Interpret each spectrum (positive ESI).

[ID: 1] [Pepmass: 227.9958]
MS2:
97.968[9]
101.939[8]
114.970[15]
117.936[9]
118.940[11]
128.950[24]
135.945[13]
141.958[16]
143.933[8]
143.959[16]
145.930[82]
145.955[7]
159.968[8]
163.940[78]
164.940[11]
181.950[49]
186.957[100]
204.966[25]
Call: Likely inorganic or metal-containing ion. Retention 0.8 min.

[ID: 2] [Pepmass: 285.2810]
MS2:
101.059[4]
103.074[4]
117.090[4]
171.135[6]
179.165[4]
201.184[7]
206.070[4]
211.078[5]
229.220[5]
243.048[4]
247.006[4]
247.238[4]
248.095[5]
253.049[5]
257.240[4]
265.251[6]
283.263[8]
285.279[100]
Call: Best ion formula, uncertain: C18H37O2+. A better scan would help confirm this. Retention 1.6 min.

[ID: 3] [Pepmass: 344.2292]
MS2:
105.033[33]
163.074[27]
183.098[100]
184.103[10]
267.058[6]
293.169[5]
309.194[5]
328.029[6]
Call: Composition C14H34NO8+; not identified further. Some main peaks are unassigned, so the spectrum may be mixed. Retention 1.7 min.

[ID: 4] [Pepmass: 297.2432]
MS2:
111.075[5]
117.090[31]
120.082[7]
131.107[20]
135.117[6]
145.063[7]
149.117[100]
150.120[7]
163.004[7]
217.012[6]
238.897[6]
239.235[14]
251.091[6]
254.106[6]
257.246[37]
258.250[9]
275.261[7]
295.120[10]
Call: Best ion formula, uncertain: C18H33O3+. Retention 2.2 min.
Assigned peaks: 117.090: C6H13O2+ | 131.107: C7H15O2+ | 135.117: C10H15+ | 149.117: C7H17O3+ | 239.235: C16H31O+

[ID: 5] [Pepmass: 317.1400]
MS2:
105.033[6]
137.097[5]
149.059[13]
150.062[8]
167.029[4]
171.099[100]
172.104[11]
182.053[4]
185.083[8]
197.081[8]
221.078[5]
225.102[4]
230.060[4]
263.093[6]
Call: Likely formula C18H20O5 ([M+H]+, ion C18H21O5+). A better scan would help confirm this. Retention 2.3 min.
Assigned peaks: 105.033: C7H5O+ | 137.097: C9H13O+ | 149.059: C9H9O2+ | 171.099: C9H15O3+ | 197.081: C10H13O4+ | 221.078: C12H13O4+ | 263.093: C14H15O5+

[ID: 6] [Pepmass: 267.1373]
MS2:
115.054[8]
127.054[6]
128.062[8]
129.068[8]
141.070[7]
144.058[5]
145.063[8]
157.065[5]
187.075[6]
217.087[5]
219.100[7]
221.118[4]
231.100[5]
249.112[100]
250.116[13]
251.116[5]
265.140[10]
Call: Likely metal adduct ion. Retention 2.7 min.

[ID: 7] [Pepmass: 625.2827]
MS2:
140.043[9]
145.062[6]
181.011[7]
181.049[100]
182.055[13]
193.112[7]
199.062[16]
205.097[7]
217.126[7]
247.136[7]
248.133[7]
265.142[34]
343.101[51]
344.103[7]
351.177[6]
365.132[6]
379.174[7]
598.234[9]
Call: Best ion formula, uncertain: C38H41O8+. The call may need more than this one scan. Retention 3.3 min.
Assigned peaks: 145.062: C10H9O+ | 181.011: C8H5O5+ | 181.049: C9H9O4+ | 265.142: C15H21O4+ | 351.177: C19H27O6+ | 379.174: C20H27O7+

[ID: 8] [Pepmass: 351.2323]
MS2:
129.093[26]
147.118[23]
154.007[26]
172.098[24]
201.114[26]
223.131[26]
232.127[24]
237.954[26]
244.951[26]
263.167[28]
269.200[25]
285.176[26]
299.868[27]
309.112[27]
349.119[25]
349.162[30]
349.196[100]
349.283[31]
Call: Best ion formula, uncertain: C22H32NaO2+. This ion alone may not settle the call. Retention 3.8 min.

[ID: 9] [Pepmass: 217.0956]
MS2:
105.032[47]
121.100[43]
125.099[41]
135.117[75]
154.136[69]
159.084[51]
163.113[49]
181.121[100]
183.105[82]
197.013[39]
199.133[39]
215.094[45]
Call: Best ion formula, uncertain: C10H14N2NaO2+. This ion alone may not settle the call. Retention 3.9 min.

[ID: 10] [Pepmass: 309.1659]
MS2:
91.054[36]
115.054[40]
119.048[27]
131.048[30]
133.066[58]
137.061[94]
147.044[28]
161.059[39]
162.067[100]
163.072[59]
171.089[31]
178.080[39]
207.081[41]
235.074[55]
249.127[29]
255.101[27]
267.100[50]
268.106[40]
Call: Best ion formula, uncertain: C15H26NaO5+. The call may need more than this one scan. Retention 4.8 min.

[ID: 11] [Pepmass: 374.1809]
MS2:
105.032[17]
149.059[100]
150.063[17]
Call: Likely formula C17H24O8 ([M+NH4]+, ion C17H28NO8+). Retention 5.4 min.
Ranked candidates for C17H24O8 [M+NH4]+: 0.46 O=C(O)COCCOCCOCCOCCOC(=O)c1ccccc1 | 0.54 something else
Assigned peaks: 105.032: C7H5O+ | 149.059: C9H9O2+

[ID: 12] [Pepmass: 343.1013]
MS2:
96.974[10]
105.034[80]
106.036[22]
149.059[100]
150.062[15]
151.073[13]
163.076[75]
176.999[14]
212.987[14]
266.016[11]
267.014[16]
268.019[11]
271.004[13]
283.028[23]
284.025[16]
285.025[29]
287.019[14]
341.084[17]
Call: Reads as calcium adduct ion (CaC18H23O2S+). Retention 5.4 min.

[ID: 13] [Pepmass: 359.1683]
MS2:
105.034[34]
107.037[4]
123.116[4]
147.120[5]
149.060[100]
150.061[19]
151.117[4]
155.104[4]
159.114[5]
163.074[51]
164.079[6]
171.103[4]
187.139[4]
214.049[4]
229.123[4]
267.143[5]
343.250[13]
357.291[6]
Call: Best ion formula, uncertain: C17H27O8+. This ion alone may not settle the call. Retention 5.4 min.
Assigned peaks: 105.034: C7H5O+ | 123.116: C9H15+ | 149.060: C9H9O2+ | 155.104: C9H15O2+ | 163.074: C10H11O2+ | 229.123: C15H17O2+ | 267.143: C11H23O7+

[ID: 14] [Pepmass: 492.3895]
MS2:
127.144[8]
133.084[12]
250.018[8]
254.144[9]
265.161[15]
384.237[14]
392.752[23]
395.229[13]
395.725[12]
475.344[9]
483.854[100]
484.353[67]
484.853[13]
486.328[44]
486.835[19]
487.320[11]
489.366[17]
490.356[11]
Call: Best ion formula, uncertain: C26H54NO7+. This ion alone may not settle the call. Some main peaks are unassigned, so the spectrum may be mixed. Retention 6.6 min.

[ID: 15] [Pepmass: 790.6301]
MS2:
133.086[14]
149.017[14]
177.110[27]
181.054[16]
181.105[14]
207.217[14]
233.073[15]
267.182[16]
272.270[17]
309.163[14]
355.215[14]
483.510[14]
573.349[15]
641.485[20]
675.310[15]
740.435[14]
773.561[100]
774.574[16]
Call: Best ion formula, uncertain: C44H89NO8P+. A better scan would help confirm this. Retention 6.8 min.

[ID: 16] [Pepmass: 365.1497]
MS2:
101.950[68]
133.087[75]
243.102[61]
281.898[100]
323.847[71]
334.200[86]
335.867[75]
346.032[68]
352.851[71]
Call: Best ion formula, uncertain: C19H22N2NaO4+. This ion alone may not settle the call. Retention 6.9 min.

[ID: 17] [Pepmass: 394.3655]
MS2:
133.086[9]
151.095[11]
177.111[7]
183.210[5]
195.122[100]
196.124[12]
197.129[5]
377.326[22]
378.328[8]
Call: Best ion formula, uncertain: C23H49NNaO2+. This ion alone may not settle the call. Retention 6.9 min.

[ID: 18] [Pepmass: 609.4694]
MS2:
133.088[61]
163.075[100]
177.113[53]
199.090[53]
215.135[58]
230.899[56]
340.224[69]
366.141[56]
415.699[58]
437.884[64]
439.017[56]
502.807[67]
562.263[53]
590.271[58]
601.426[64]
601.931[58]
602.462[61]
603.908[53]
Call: Best ion formula, uncertain: C34H66NaO7+. This ion alone may not settle the call. Retention 7.0 min.

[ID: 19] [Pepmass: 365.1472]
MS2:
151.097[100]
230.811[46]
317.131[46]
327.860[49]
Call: Best ion formula, uncertain: C19H22N2NaO4+. This ion alone may not settle the call. Retention 7.4 min.

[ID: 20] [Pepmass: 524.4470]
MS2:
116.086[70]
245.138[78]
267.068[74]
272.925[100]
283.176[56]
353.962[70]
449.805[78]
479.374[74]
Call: Best ion formula, uncertain: C28H62NO7+. A better scan would help confirm this. Retention 7.8 min.

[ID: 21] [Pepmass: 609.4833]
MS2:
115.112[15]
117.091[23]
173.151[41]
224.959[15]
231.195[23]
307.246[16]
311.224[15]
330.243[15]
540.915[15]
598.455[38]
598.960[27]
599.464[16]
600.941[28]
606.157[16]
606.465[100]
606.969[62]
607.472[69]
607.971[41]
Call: Best ion formula, uncertain: C35H65N2O6+. This ion alone may not settle the call. Retention 8.9 min.

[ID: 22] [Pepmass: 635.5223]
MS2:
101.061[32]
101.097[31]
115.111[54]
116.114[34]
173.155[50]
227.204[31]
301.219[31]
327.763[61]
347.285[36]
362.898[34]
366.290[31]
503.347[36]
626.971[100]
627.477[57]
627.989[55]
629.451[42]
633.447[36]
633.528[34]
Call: Best ion formula, uncertain: C39H71O6+. A better scan would help confirm this. Retention 9.1 min.

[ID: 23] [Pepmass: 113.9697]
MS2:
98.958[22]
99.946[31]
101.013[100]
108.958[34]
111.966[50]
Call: Likely inorganic or metal-containing ion. Retention 9.9 min.

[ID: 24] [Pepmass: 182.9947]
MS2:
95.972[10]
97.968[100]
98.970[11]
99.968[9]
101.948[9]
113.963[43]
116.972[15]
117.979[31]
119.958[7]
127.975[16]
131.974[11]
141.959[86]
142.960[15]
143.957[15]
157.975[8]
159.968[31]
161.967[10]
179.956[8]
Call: Likely inorganic or metal-containing ion. Retention 9.9 min.

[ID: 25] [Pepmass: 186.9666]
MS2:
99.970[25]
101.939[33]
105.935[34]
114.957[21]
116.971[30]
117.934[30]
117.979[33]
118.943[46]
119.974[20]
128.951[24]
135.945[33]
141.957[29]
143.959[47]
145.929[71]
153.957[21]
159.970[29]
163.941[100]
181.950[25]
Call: Likely inorganic or metal-containing ion. Retention 10.0 min.

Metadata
Source: Homo sapiens
Instrument: maXis
Material: skin swab
Data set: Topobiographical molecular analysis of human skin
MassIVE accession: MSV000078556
